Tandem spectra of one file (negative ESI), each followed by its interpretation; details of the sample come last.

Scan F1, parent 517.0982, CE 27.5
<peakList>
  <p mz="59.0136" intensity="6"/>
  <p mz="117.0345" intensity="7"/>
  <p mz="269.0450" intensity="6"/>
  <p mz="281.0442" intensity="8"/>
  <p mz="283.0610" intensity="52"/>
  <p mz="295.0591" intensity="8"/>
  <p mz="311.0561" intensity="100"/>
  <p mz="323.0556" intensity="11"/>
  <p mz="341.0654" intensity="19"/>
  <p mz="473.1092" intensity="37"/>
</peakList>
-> Tentatively O=C(O)CC(=O)OCC1OC(c2c(O)cc(O)c3c(=O)cc(-c4ccc(O)cc4)oc23)C(O)C(O)C1O (C24H22O13, [M-H]-). Confidence 0.59.
Peaks:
- 59.0136 = C2H3O2-
- 117.0345 = C8H5O-
- 269.0450 = C15H9O5-
- 283.0610 = C16H11O5-
- 311.0561 = C17H11O6-
- 323.0556 = C18H11O6-
- 473.1092 = C23H21O11- (loss of CO2)
Possible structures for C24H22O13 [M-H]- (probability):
- O=C(O)CC(=O)OCC1OC(c2c(O)cc(O)c3c(=O)cc(-c4ccc(O)cc4)oc23)C(O)C(O)C1O (0.59)
- none of these (0.41)

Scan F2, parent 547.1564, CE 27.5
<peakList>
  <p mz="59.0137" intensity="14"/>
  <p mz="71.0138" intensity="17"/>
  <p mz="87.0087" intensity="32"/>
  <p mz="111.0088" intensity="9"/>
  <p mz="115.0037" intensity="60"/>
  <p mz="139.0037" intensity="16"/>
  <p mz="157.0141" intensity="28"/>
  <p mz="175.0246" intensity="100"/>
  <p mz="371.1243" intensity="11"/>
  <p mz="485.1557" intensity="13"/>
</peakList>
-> Ion formula probably C25H27N2O12-. Confidence 0.71.
Peaks:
- 59.0137 = C2H3O2-
- 71.0138 = C3H3O2-
- 87.0087 = C3H3O3-
- 111.0088 = C5H3O3-
- 115.0037 = C4H3O4-
- 157.0141 = C6H5O5-
- 175.0246 = C6H7O6-
- 371.1243 = C19H19N2O6-
- 485.1557 = C24H25N2O9- (loss of CH2O3)

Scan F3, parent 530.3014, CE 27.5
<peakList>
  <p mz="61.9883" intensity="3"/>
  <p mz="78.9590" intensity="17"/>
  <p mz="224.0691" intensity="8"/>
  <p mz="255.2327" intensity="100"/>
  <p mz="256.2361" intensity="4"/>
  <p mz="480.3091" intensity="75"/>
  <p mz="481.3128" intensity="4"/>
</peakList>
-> Likely the lipid LPC 16:0 (C24H50NO7P, [M+Cl]-). Confidence 0.85.
Peaks:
- 255.2327 = C16H31O2-

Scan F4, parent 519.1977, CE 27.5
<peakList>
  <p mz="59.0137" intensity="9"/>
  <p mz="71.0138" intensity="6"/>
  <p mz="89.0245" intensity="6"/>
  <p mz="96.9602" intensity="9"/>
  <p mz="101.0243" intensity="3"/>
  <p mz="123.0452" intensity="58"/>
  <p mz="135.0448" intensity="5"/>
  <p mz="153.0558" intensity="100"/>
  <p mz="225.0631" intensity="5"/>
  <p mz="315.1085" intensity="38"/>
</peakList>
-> Tentative formulas, best first: C25H31N2O10-, score 0.48. Fragments with one fitting formula: 153.0558 C8H9O3-, 123.0452 C7H7O2-, 89.0245 C3H5O3-, 71.0138 C3H3O2-, 59.0137 C2H3O2-.

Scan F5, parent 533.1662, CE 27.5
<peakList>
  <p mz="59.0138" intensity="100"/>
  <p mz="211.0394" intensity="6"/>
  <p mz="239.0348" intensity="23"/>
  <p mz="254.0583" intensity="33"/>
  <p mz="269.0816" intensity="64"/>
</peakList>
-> Ion formula probably C26H29O12-. Confidence 0.73.
Peaks:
- 59.0138 = C2H3O2-
- 211.0394 = C13H7O3-
- 254.0583 = C15H10O4-•
- 269.0816 = C16H13O4-

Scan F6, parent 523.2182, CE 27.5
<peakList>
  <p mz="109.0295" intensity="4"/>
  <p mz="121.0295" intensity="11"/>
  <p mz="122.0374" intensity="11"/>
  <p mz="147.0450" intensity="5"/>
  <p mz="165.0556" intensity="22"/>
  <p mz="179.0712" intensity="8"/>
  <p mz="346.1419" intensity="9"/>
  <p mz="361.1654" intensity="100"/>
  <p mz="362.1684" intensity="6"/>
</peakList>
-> Tentatively Secoisolariciresinol monoglucoside, COc1cc(CC(CO)C(COC2OC(CO)C(O)C(O)C2O)Cc2ccc(O)c(OC)c2)ccc1O or a related isomer (C26H36O11, [M-H]-). Confidence 0.54.
Peaks:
- 109.0295 = C6H5O2-
- 121.0295 = C7H5O2-
- 122.0374 = C7H6O2-•
- 147.0450 = C9H7O2-
- 165.0556 = C9H9O3-
- 179.0712 = C10H11O3-
- 361.1654 = C20H25O6-
Possible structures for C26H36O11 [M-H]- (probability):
- Secoisolariciresinol monoglucoside, COc1cc(CC(CO)C(COC2OC(CO)C(O)C(O)C2O)Cc2ccc(O)c(OC)c2)ccc1O (0.54)
- none of these (0.46)

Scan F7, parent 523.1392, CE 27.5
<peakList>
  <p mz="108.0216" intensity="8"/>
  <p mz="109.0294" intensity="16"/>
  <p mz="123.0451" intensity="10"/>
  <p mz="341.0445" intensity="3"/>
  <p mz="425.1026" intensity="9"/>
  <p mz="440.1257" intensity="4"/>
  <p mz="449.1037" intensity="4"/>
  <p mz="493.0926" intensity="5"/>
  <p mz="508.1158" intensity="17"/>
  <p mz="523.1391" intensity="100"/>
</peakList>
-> Ion formula probably C31H23O8-. Confidence 0.57.
Peaks:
- 108.0216 = C6H4O2-•
- 109.0294 = C6H5O2-
- 123.0451 = C7H7O2-
- 425.1026 = C26H17O6- (loss of C5H6O2)
- 440.1257 = C27H20O6-•
- 449.1037 = C28H17O6- (loss of C3H6O2)
- 493.0926 = C29H17O8- (loss of C2H6)
- 508.1158 = C30H20O8-•
- 523.1391 = C31H23O8- precursor

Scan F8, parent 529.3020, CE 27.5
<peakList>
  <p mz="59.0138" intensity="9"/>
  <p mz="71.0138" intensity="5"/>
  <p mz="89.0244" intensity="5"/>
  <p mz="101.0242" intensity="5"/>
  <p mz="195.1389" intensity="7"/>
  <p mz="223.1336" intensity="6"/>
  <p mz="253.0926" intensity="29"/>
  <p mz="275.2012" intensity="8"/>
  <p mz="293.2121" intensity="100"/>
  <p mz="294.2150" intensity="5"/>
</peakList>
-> Tentatively the lipid MGMG 18:3;O (C27H46O10, [M-H]-). Confidence 0.59.
Peaks:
- 59.0138 = C2H3O2-
- 71.0138 = C3H3O2-
- 89.0244 = C3H5O3-
- 101.0242 = C4H5O3-
- 195.1389 = C12H19O2-
- 223.1336 = C13H19O3-
- 253.0926 = C9H17O8-
- 275.2012 = C18H27O2-
- 293.2121 = C18H29O3-

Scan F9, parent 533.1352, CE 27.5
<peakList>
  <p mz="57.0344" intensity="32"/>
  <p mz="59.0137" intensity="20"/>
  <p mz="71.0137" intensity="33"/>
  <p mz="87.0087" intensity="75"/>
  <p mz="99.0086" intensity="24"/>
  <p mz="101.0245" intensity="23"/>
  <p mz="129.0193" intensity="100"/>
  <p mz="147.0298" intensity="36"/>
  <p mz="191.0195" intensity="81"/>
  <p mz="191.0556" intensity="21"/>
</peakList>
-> C18H29O18-; most likely C18H30O18 as [M-H]-. No structure assigned. Confidence 0.83.
Peaks:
- 57.0344 = C3H5O-
- 59.0137 = C2H3O2-
- 71.0137 = C3H3O2-
- 87.0087 = C3H3O3-
- 99.0086 = C4H3O3-
- 101.0245 = C4H5O3-
- 129.0193 = C5H5O4-
- 147.0298 = C5H7O5-
- 191.0195 = C6H7O7-
- 191.0556 = C7H11O6-

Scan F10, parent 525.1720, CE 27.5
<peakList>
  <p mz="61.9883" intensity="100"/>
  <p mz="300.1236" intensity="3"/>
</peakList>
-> Tentative formulas, best first: C23H29N2O12-, score 0.56.

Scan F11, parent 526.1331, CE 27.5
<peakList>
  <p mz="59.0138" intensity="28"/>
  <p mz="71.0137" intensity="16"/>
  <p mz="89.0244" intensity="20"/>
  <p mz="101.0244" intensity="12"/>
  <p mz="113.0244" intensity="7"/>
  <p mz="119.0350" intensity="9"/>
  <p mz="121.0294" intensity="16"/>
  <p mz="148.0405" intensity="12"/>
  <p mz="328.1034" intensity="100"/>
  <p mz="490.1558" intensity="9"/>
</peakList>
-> Tentative formulas, best first: C20H29ClNO13-, score 0.11. Fragments with one fitting formula: 113.0244 C5H5O3-, 101.0244 C4H5O3-, 89.0244 C3H5O3-, 71.0137 C3H3O2-, 59.0138 C2H3O2-.

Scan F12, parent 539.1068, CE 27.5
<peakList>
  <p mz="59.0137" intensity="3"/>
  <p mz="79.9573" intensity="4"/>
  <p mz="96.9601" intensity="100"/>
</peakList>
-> Reads as inorganic or metal-containing ion. Confidence 0.65.

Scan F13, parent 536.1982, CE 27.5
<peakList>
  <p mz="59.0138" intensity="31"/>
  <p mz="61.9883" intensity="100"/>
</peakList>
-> Tentative formulas, best first: C22H34NO14-, score 0.90. Fragments with one fitting formula: 59.0138 C2H3O2-.

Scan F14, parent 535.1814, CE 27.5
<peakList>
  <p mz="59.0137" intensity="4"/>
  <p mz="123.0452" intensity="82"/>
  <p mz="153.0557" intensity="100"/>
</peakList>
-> Ion formula probably C26H31O12-. Confidence 0.74.
Peaks:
- 123.0452 = C7H7O2-
- 153.0557 = C8H9O3-

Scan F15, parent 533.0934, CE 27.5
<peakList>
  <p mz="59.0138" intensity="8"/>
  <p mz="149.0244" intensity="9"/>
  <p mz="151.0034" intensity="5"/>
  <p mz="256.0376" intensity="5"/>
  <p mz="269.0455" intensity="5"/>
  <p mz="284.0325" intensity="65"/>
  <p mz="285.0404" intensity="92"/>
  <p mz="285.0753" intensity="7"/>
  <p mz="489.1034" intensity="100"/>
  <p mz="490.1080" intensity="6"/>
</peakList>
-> Tentatively UNII-Y21Y84KXUM, O=C(O)CC(=O)OCC1OC(Oc2c(-c3ccc(O)cc3)oc3cc(O)cc(O)c3c2=O)C(O)C(O)C1O or a related isomer (C24H22O14, [M-H]-). Confidence 0.51.
Peaks:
- 59.0138 = C2H3O2-
- 149.0244 = C8H5O3-
- 269.0455 = C15H9O5-
- 284.0325 = C15H8O6-•
- 285.0404 = C15H9O6-
- 489.1034 = C23H21O12- (loss of CO2)
Possible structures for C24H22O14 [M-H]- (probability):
- UNII-Y21Y84KXUM, O=C(O)CC(=O)OCC1OC(Oc2c(-c3ccc(O)cc3)oc3cc(O)cc(O)c3c2=O)C(O)C(O)C1O (0.35)
- O=C(O)CC(=O)OC1C(CO)OC(Oc2c(-c3ccc(O)cc3)oc3cc(O)cc(O)c3c2=O)C(O)C1O (0.08)
- O=C(O)CC(=O)OC1C(O)C(CO)OC(Oc2c(-c3ccc(O)cc3)oc3cc(O)cc(O)c3c2=O)C1O (0.07)
- none of these (0.50)

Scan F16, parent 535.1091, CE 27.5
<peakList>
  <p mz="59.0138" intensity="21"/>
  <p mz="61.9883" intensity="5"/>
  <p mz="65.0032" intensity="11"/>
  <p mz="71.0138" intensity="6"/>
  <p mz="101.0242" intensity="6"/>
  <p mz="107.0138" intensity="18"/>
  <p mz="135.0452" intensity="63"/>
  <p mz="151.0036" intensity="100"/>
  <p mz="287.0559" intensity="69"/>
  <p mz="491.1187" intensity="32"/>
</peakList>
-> Tentatively O=C(O)CC(=O)OCC1OC(Oc2cc(O)c3c(c2)OC(c2ccc(O)c(O)c2)CC3=O)C(O)C(O)C1O or a related isomer (C24H24O14, [M-H]-). Confidence 0.53.
Peaks:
- 59.0138 = C2H3O2-
- 65.0032 = C4HO-
- 71.0138 = C3H3O2-
- 101.0242 = C4H5O3-
- 135.0452 = C8H7O2-
- 287.0559 = C15H11O6-
- 491.1187 = C23H23O12- (loss of CO2)
Possible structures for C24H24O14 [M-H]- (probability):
- O=C(O)CC(=O)OCC1OC(Oc2cc(O)c3c(c2)OC(c2ccc(O)c(O)c2)CC3=O)C(O)C(O)C1O (0.32)
- O=C(O)CC(=O)OCC1OC(Oc2cc(C3CC(=O)c4c(O)cc(O)cc4O3)ccc2O)C(O)C(O)C1O (in silico) (0.06)
- none of these (0.62)

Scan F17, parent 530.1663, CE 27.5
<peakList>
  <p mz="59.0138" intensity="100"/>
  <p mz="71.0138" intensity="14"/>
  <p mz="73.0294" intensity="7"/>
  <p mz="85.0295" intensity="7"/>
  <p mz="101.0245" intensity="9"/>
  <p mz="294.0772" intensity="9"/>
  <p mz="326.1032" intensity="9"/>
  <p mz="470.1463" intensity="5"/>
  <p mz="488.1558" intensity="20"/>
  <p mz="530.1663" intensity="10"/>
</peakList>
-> Ion formula probably C26H28NO11-. Confidence 0.88.
Peaks:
- 59.0138 = C2H3O2-
- 71.0138 = C3H3O2-
- 73.0294 = C3H5O2-
- 85.0295 = C4H5O2-
- 101.0245 = C4H5O3-
- 294.0772 = C17H12NO4-
- 326.1032 = C18H16NO5-
- 470.1463 = C24H24NO9- (loss of C2H4O2)
- 488.1558 = C24H26NO10- (loss of C2H2O)
- 530.1663 = C26H28NO11- precursor
Possible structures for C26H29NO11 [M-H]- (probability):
- Alkaloid RC, CN1CCc2cc3c(cc2C2OC(OC4OC(CO)C(O)C(O)C4O)c4c(ccc5c4OCO5)C21)OCO3 (0.10)
- none of these (0.90)

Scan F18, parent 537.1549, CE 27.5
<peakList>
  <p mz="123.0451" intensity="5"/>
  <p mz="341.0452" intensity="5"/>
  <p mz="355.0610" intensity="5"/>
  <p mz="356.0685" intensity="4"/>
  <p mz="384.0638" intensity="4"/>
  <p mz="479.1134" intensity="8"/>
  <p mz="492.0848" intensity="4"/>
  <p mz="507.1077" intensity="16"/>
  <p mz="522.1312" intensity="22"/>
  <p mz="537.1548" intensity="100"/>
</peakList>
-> C32H25O8-; most likely C32H26O8 as [M-H]-. No structure assigned. Confidence 0.82.
Peaks:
- 123.0451 = C7H7O2-
- 356.0685 = C22H12O5-•
- 384.0638 = C23H12O6-•
- 479.1134 = C29H19O7- (loss of C3H6O)
- 507.1077 = C30H19O8- (loss of C2H6)
- 522.1312 = C31H22O8-•
- 537.1548 = C32H25O8- precursor

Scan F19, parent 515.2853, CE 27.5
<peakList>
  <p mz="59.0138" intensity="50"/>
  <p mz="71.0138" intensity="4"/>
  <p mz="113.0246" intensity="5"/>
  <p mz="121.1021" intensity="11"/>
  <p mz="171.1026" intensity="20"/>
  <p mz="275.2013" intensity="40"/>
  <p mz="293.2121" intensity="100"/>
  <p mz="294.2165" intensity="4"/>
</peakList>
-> C26H43O10-; most likely C24H40O8 as [M+CH3COO]-. No structure assigned. Class: Fatty Acyls. Confidence 0.85.
Peaks:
- 59.0138 = C2H3O2-
- 71.0138 = C3H3O2-
- 113.0246 = C5H5O3-
- 121.1021 = C9H13-
- 171.1026 = C9H15O3-
- 275.2013 = C18H27O2-
- 293.2121 = C18H29O3-

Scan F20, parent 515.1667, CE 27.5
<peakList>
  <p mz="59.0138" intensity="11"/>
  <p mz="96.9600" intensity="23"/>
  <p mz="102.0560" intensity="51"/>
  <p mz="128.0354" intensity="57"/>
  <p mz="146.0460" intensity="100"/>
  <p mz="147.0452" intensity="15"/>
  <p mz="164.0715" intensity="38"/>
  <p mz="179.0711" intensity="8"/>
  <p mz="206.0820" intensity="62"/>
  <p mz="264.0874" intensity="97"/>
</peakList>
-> Tentative formulas, best first: C20H30F3N2O8S-, score 0.75; C25H27N2O10-, score 0.23. Top candidate: [M-H]- of C20H31F3N2O8S. Under C20H30F3N2O8S-: fragments: 164.0715 C9H10NO2-, 147.0452 C9H7O2-, 146.0460 C5H8NO4-, 102.0560 C4H8NO2-, 96.9600 HO4S-, 59.0138 C2H3O2-.

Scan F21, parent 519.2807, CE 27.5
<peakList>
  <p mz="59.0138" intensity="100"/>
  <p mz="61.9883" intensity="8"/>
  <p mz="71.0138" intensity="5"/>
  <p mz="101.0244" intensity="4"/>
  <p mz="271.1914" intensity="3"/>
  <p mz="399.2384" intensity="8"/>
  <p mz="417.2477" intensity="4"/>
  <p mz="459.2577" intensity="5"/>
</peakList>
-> Ion formula probably C25H43O11-. Confidence 0.84.
Peaks:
- 59.0138 = C2H3O2-
- 71.0138 = C3H3O2-
- 399.2384 = C21H35O7-

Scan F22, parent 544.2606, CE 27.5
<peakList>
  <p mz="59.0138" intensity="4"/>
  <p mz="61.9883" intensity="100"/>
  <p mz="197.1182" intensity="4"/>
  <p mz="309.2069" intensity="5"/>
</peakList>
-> Tentative formulas, best first: C26H42NO9S-, score 0.09.

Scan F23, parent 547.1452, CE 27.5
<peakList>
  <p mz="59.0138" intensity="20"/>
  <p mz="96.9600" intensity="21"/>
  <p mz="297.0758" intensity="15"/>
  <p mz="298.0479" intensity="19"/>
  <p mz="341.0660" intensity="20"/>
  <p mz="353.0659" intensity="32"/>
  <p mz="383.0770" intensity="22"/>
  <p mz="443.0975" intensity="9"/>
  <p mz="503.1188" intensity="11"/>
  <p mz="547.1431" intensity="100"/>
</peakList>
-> Tentative formulas, best first: C18H31N2O15S-, score 0.17. Fragments with one fitting formula: 59.0138 C2H3O2-.

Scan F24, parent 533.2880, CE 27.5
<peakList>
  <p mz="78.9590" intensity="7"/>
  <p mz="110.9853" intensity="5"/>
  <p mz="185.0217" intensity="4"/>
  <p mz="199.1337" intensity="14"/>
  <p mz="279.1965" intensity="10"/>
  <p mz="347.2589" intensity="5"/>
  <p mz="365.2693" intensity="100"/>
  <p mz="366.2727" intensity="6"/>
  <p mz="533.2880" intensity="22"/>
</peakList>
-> Tentative formulas, best first: C26H46O9P-, score 0.81. Top candidate: [M-H]- of C26H47O9P. Under C26H46O9P-: peaks explained: 365.2693 C22H37O4-, 347.2589 C22H35O3-, 279.1965 C17H27O3-, 199.1337 C11H19O3-, 110.9853 CH4O4P-, 78.9590 O3P-.

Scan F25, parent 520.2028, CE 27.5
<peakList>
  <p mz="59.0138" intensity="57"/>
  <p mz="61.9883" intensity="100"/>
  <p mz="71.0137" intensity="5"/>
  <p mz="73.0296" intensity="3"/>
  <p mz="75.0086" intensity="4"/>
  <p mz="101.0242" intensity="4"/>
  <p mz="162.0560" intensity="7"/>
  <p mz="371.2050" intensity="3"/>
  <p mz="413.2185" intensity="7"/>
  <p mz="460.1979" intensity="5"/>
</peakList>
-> Tentative formulas, best first: C26H34NO8S-, score 0.16. Fragments with one fitting formula: 59.0138 C2H3O2-.

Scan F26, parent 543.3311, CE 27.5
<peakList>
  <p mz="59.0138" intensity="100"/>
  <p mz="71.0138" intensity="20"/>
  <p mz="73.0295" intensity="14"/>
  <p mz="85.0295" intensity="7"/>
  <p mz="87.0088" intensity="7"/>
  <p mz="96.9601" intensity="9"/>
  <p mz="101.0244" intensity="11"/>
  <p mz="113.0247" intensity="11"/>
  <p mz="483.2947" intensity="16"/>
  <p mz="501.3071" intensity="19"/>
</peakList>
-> Fragments with one fitting formula: 113.0247 C5H5O3-, 101.0244 C4H5O3-, 87.0088 C3H3O3-, 85.0295 C4H5O2-, 73.0295 C3H5O2-, 71.0138 C3H3O2-, 59.0138 C2H3O2-.

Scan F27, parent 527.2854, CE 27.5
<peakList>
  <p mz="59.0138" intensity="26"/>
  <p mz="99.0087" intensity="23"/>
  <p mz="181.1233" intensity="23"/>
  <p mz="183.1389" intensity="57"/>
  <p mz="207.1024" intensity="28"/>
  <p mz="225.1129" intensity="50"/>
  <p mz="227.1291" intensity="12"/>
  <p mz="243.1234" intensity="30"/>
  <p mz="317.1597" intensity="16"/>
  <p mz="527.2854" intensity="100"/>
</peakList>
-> Ion formula probably C27H43O10-.
Peaks:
- 59.0138 = C2H3O2-
- 99.0087 = C4H3O3-
- 181.1233 = C11H17O2-
- 183.1389 = C11H19O2-
- 207.1024 = C12H15O3-
- 225.1129 = C12H17O4-
- 227.1291 = C12H19O4-
- 243.1234 = C12H19O5-
- 317.1597 = C15H25O7-
- 527.2854 = C27H43O10- precursor

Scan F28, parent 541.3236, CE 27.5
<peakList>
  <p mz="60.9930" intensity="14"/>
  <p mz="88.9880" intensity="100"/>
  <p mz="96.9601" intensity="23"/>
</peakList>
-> Tentative formulas, best first: C26H53O7S2-, score 0.60; C28H50N2O4PS-, score 0.15. Under C26H53O7S2-: main product ions: 96.9601 HO4S-, 88.9880 C2HO4-, 60.9930 CHO3-.

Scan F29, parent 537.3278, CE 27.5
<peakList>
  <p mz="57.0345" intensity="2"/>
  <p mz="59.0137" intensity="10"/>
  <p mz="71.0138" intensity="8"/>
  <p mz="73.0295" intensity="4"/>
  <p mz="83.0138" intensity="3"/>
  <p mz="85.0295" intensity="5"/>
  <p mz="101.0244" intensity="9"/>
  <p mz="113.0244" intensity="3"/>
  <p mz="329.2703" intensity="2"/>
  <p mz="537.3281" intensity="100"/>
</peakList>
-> Tentative formulas, best first: C26H49O11-, score 0.86. Under C26H49O11-: main product ions: 329.2703 C19H37O4-, 113.0244 C5H5O3-, 101.0244 C4H5O3-, 85.0295 C4H5O2-, 83.0138 C4H3O2-, 73.0295 C3H5O2-, 71.0138 C3H3O2-, 59.0137 C2H3O2-, 57.0345 C3H5O-.

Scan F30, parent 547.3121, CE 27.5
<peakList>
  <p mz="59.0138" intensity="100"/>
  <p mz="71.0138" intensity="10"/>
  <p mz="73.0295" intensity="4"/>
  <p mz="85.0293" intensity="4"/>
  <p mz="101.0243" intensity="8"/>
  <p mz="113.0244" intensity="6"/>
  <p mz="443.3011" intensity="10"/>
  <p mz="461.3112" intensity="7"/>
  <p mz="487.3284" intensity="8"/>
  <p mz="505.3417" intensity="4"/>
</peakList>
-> Tentative formulas, best first: C27H47O11-, score 0.87. Under C27H47O11-: fragment formulas: 461.3112 C24H45O8-, 443.3011 C24H43O7-, 113.0244 C5H5O3-, 101.0243 C4H5O3-, 85.0293 C4H5O2-, 73.0295 C3H5O2-, 71.0138 C3H3O2-, 59.0138 C2H3O2-.

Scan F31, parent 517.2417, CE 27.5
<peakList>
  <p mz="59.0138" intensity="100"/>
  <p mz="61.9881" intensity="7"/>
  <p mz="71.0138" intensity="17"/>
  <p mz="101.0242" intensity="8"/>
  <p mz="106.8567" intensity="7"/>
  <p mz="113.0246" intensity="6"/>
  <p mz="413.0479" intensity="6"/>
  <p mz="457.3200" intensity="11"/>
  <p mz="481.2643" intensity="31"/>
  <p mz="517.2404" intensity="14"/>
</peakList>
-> Mass differences fit HCl to 481.2643. Fragments with one fitting formula: 113.0246 C5H5O3-, 101.0242 C4H5O3-, 71.0138 C3H3O2-, 59.0138 C2H3O2-.

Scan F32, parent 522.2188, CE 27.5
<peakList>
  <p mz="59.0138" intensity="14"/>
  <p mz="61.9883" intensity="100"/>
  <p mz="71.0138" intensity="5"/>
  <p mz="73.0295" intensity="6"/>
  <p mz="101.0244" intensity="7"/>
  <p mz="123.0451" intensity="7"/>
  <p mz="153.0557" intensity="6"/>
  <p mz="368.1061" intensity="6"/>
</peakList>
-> Fragments with one fitting formula: 153.0557 C8H9O3-, 123.0451 C7H7O2-, 101.0244 C4H5O3-, 73.0295 C3H5O2-, 59.0138 C2H3O2-.

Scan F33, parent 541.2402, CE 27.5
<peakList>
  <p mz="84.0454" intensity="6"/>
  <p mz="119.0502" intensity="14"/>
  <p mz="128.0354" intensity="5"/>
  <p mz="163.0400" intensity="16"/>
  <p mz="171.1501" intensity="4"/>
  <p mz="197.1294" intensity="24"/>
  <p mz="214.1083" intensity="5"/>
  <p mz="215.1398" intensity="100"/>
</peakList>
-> Tentative formulas, best first: C25H37N2O11-, score 0.67. Top candidate: [M-H]- of C25H38N2O11. Under C25H37N2O11-: assigned ions: 215.1398 C10H19N2O3-, 214.1083 C10H16NO4-, 197.1294 C10H17N2O2-, 171.1501 C9H19N2O-, 163.0400 C9H7O3-, 128.0354 C5H6NO3-, 119.0502 C8H7O-, 84.0454 C4H6NO-.

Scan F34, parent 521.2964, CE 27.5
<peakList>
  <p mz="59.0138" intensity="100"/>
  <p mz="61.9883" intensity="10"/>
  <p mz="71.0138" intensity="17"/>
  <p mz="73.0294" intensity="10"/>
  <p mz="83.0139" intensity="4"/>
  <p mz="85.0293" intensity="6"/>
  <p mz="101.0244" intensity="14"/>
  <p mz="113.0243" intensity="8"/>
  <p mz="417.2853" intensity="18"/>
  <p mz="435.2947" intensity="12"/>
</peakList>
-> C25H45O11-; most likely C25H46O11 as [M-H]-. No structure assigned. Confidence 0.73.
Peaks:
- 59.0138 = C2H3O2-
- 71.0138 = C3H3O2-
- 73.0294 = C3H5O2-
- 83.0139 = C4H3O2-
- 85.0293 = C4H5O2-
- 101.0244 = C4H5O3-
- 113.0243 = C5H5O3-
- 417.2853 = C22H41O7-
Possible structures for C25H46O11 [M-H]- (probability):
- CCCCCCCCCCCC(=O)CC1OC(CO)C(OC2OC(CO)C(O)C(O)C2O)C(O)C1O (0.04)
- CCCCCCC1(CCCCCC)OCC2OC(OC3(CO)OC(CO)C(O)C3O)C(O)C(O)C2O1 (0.04)
- CCCCCCCCCCCC1(C)OCC2OC(OC3(CO)OC(CO)C(O)C3O)C(O)C(O)C2O1 (0.04)
- none of these (0.88)

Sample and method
Species named by the depositors: Erythrina variegata
Acquired on: Q Exactive
Data set: Reference metabolome of Erythrina variegata, several tissues, redundant spectra removed
